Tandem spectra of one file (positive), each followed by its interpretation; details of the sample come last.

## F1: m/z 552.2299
**0-10%** 366.159 [C12H24N5O8+], 350.135, 244.129 [C10H18N3O4+], 136.076 [C8H10NO+]
**10-30%** 552.228 [precursor], 204.107
**70-100%** 203.101
ID: Likely formula C24H33N5O10 ([M+H]+, ion C24H34N5O10+). Class: Polypeptides. This scan alone may not settle the call. Elutes at 1.6 min.
Candidates for C24H33N5O10 [M+H]+, with the chance of each: CC(NC(=O)C(N)CC(=O)O)C(=O)NC(Cc1ccc(O)cc1)C(=O)N1CCCC1C(=O)NC(CO)C(=O)O 0.49; other 0.51

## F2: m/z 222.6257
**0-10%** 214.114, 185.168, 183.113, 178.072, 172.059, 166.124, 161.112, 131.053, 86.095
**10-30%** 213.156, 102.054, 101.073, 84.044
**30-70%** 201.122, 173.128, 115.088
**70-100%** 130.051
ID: Unknown. Elutes at 1.5 min.

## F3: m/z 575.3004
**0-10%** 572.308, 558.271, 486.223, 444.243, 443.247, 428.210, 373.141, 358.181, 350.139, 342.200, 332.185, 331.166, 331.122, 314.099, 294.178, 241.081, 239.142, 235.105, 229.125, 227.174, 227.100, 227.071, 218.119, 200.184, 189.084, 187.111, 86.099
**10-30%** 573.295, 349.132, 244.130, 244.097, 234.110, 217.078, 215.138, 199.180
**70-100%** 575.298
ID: Neutral losses: NH3 to 558.271. Elutes at 1.7 min.

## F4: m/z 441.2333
**0-10%** 329.182, 327.172, 231.109 [C8H15N4O4+], 229.118 [C10H17N2O4+], 228.104, 215.139 [C10H19N2O3+], 213.125, 198.134, 173.129 [C8H17N2O2+], 147.075 [C5H11N2O3+], 116.074
**10-30%** 245.113 [C10H17N2O5+]
**30-70%** 326.169 [C15H24N3O5+], 230.113 [C9H16N3O4+], 227.104 [C10H15N2O4+], 197.129 [C10H17N2O2+], 169.134 [C9H17N2O+]
**70-100%** 441.232 [precursor], 244.129 [C10H18N3O4+]
ID: Likely formula C20H32N4O7 ([M+H]+, ion C20H33N4O7+). Elutes at 1.6 min.
Candidates for C20H32N4O7 [M+H]+, with the chance of each: CC(C)C(NC(=O)C1CCCN1)C(=O)NC(CCC(=O)O)C(=O)N1CCCC1C(=O)O (in silico) 0.11; other 0.89

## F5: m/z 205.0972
**0-10%** 189.077, 120.082 [C8H10N+]
**10-30%** 205.097 [precursor], 159.095, 146.060 [C9H8NO+]
**70-100%** 188.071 [C11H10NO2+]
ID: Likely Tryptophan, NC(Cc1c[nH]c2ccccc12)C(=O)O (C11H12N2O2, [M+H]+). Class: Indoles and derivatives. Elutes at 1.5 min.
Candidates for C11H12N2O2 [M+H]+, with the chance of each: Tryptophan, NC(Cc1c[nH]c2ccccc12)C(=O)O 0.76; other 0.24

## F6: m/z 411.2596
**0-10%** 411.257 [precursor], 214.126, 147.077 [C5H11N2O3+]
**70-100%** 244.129 [C10H18N3O4+], 213.123 [C10H17N2O3+]
ID: [M+H]+ of C20H34N4O5; probably CC(C)C(N)C(=O)NC(C(=O)N1CCCC1C(=O)N1CCCC1C(=O)O)C(C)C or a near isomer. Class: Polypeptides. Elutes at 1.7 min.
Candidates for C20H34N4O5 [M+H]+, with the chance of each: CC(C)C(N)C(=O)NC(C(=O)N1CCCC1C(=O)N1CCCC1C(=O)O)C(C)C 0.74; other 0.26

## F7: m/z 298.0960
**0-10%** 296.134, 244.157, 244.125, 199.182, 163.045, 129.102 [C6H13N2O+], 120.082, 115.089
**70-100%** 298.098 [precursor], 136.062 [C5H6N5+]
ID: Tentatively 5'-methylthioadenosine, CSCC1OC(n2cnc3c(N)ncnc32)C(O)C1O (C11H15N5O3S, [M+H]+). Class: 5'-deoxyribonucleosides. Elutes at 1.6 min.
Candidates for C11H15N5O3S [M+H]+, with the chance of each: 5'-methylthioadenosine, CSCC1OC(n2cnc3c(N)ncnc32)C(O)C1O 0.58; CSC1C(O)C(CO)OC1n1cnc2c(N)ncnc21 0.16; CC1(n2cnc3c(N)ncnc32)OC(CO)C(O)C1S 0.05; CC(O)C1OC(n2cnc3c(N)ncnc32)C(S)C1O 0.04; other 0.17

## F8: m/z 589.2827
**0-10%** 587.303, 586.318, 536.267, 428.248, 404.180 [C15H26N5O8+], 402.206, 402.180 [C12H28N5O10+], 386.175, 385.123, 375.188, 375.154 [C14H23N4O8+], 358.162 [C15H24N3O7+], 357.179, 331.162, 303.126, 299.145, 287.107, 286.181 [C18H24NO2+], 268.089, 258.107 [C10H16N3O5+], 257.118, 245.108, 203.067, 188.113, 157.060 [C6H9N2O3+]
**10-30%** 403.182, 385.172, 304.117, 286.102 [C11H16N3O6+], 244.123 [C5H18N5O6+]
**30-70%** 187.108 [C8H15N2O3+]
**70-100%** 589.281 [precursor]
ID: Likely formula C24H40N6O11 ([M+H]+, ion C24H41N6O11+). This scan alone may not settle the call. Elutes at 1.6 min.

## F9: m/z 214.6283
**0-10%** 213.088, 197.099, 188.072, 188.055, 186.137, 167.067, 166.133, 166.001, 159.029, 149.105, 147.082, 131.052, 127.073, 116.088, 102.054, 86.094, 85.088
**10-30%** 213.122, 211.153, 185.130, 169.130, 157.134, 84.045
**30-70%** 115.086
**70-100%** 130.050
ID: Not annotated. Elutes at 1.6 min.

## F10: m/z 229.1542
**0-10%** 173.123, 141.086, 118.084, 116.036 [C4H6NO3+], 86.093
**10-30%** 183.113 [C9H15N2O2+], 141.105
**30-70%** 211.108
**70-100%** 229.153 [precursor], 116.071 [C5H10NO2+]
ID: Likely formula C11H20N2O3 ([M+H]+, ion C11H21N2O3+). Class: Carboxylic acids and derivatives. This scan alone may not settle the call. Elutes at 1.6 min.
Candidates for C11H20N2O3 [M+H]+, with the chance of each: Leucylproline, CC(C)CC(N)C(=O)N1CCCC1C(=O)O 0.27; H-Ile-Pro-OH, CCC(C)C(N)C(=O)N1CCCC1C(=O)O 0.14; other 0.59

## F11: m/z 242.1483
**0-10%** 227.118, 226.121 [C10H16N3O3+], 225.178, 224.068, 181.056, 132.104, 129.079, 120.082 [C8H10N+], 116.072 [C5H10NO2+], 112.086 [C5H10N3+]
**10-30%** 147.072, 86.097 [C5H12N+]
**30-70%** 242.150 [precursor], 197.124
**70-100%** 225.123 [C11H17N2O3+]
ID: Tentatively CC(C)CC1NC(=O)C(CCC(N)=O)NC1=O or a related isomer (C11H19N3O3, [M+H]+). Class: Carboxylic acids and derivatives. Elutes at 1.5 min.
Candidates for C11H19N3O3 [M+H]+, with the chance of each: CC(C)CC1NC(=O)C(CCC(N)=O)NC1=O 0.66; other 0.34

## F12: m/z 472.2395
**0-10%** 470.266, 456.214, 437.195, 409.201, 364.167 [C14H26N3O8+], 355.161 [C15H23N4O6+], 344.177, 341.159, 339.141, 338.132, 331.159 [C13H23N4O6+], 262.107 [C14H16NO4+], 244.128 [C10H18N3O4+], 240.130 [C6H18N5O5+], 230.121, 229.155 [C11H21N2O3+], 227.103 [C10H15N2O4+], 226.121, 213.158 [C11H21N2O2+], 211.107 [C10H15N2O3+], 208.063 [C11H6N5+], 180.108, 147.081 [C10H11O+], 129.107, 118.086 [C5H12NO2+], 102.054 [C4H8NO2+]
**10-30%** 455.212 [C20H31N4O8+], 247.128 [C10H19N2O5+], 245.112 [C10H17N2O5+], 229.120, 209.093 [C10H13N2O3+], 208.105 [C5H14N5O4+], 183.113 [C9H15N2O2+], 181.096 [C9H13N2O2+]
**30-70%** 454.229 [C20H32N5O7+]
**70-100%** 472.240 [precursor]
ID: Likely formula C20H33N5O8 ([M+H]+, ion C20H34N5O8+). Elutes at 1.7 min.

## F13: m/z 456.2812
**0-10%** 185.165 [C10H21N2O+]
**10-30%** 456.280 [precursor], 245.130, 215.139 [C10H19N2O3+]
**70-100%** 244.128 [C10H18N3O4+]
ID: Likely formula C21H37N5O6 ([M+H]+, ion C21H38N5O6+). Elutes at 1.7 min.
Candidates for C21H37N5O6 [M+H]+, with the chance of each: CCC(C)C(N)C(=O)NC(C(=O)N1CCCC1C(=O)NC(CCC(N)=O)C(=O)O)C(C)C (in silico) 0.06; CC(C)CC(N)C(=O)NC(C(=O)N1CCCC1C(=O)NC(CCC(N)=O)C(=O)O)C(C)C (in silico) 0.04; other 0.90

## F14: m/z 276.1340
**0-10%** 186.082, 175.120
**10-30%** 260.108, 232.114, 120.079 [C8H10N+]
**30-70%** 231.111 [C13H15N2O2+]
**70-100%** 259.108 [C14H15N2O3+]
ID: Best ion formula, uncertain: C14H18N3O3+. Elutes at 1.7 min.
Candidates for C14H17N3O3 [M+H]+, with the chance of each: Cyclo(S-Phe-S-Gln), NC(=O)CCC1NC(=O)C(Cc2ccccc2)NC1=O 0.45; other 0.55

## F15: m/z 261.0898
**0-10%** 243.185, 242.088, 233.136, 227.106, 216.114, 214.087, 205.110, 188.074 [C8H14NO2S+], 185.154, 185.107, 177.105 [C7H17N2OS+], 168.081, 166.101, 147.063, 142.034 [C6H8NOS+], 136.075 [C8H10NO+], 133.105 [C7H17S+], 122.088
**10-30%** 245.083, 244.135, 244.058, 243.137, 243.085, 213.087 [C9H13N2O4+], 195.079 [C6H15N2O3S+], 185.128 [C9H17N2O2+], 150.059 [C5H12NO2S+], 132.104, 129.101 [C6H13N2O+], 86.098 [C5H12N+], 84.050
**30-70%** 215.083 [C9H15N2O2S+]
**70-100%** 261.089 [precursor], 244.166, 167.083 [C8H11N2O2+], 157.133 [C8H17N2O+]
ID: Tentatively PyroGlu-Met, CSCCC(NC(=O)C1CCC(=O)N1)C(=O)O or a related isomer (C10H16N2O4S, [M+H]+). This scan alone may not settle the call. Elutes at 1.5 min.
Candidates for C10H16N2O4S [M+H]+, with the chance of each: PyroGlu-Met, CSCCC(NC(=O)C1CCC(=O)N1)C(=O)O 0.27; other 0.73

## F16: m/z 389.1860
**0-10%** 362.227, 275.129, 248.153, 197.121, 194.089, 189.121 [C8H17N2O3+], 174.100, 173.089, 84.083
**10-30%** 387.240, 387.211, 373.197, 355.188, 307.164 [C16H23N2O4+], 284.199 [C14H26N3O3+], 245.091, 244.129 [C10H18N3O4+], 229.108 [C11H17O5+], 219.132 [C9H19N2O4+], 217.120, 203.082 [C11H11N2O2+], 201.121 [C9H17N2O3+], 188.113, 185.125, 175.093, 173.128 [C8H17N2O2+], 171.110, 129.104, 116.072 [C5H10NO2+]
**30-70%** 389.186 [precursor], 274.121, 272.157, 230.139 [C11H20NO4+], 229.155 [C11H21N2O3+], 227.172
**70-100%** 187.108 [C8H15N2O3+]
ID: Likely formula C16H28N4O5S ([M+H]+, ion C16H29N4O5S+). Elutes at 1.7 min.
Candidates for C16H28N4O5S [M+H]+, with the chance of each: CSCCC(NC(=O)C(C)N)C(=O)NC(C)C(=O)N1CCCC1C(=O)O (in silico) 0.08; CSCCC(N)C(=O)NC(C)C(=O)NC(C)C(=O)N1CCCC1C(=O)O (in silico) 0.03; other 0.89

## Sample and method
Organism: Staphylococcus epidermidis
MS platform: maXis
Medium: Tryptic Soy Broth
Extract: methanol
Material: bacterial culture supernatant extract
Setting: healthy human skin isolate
Study: Staphylococcus healthy skin isolates
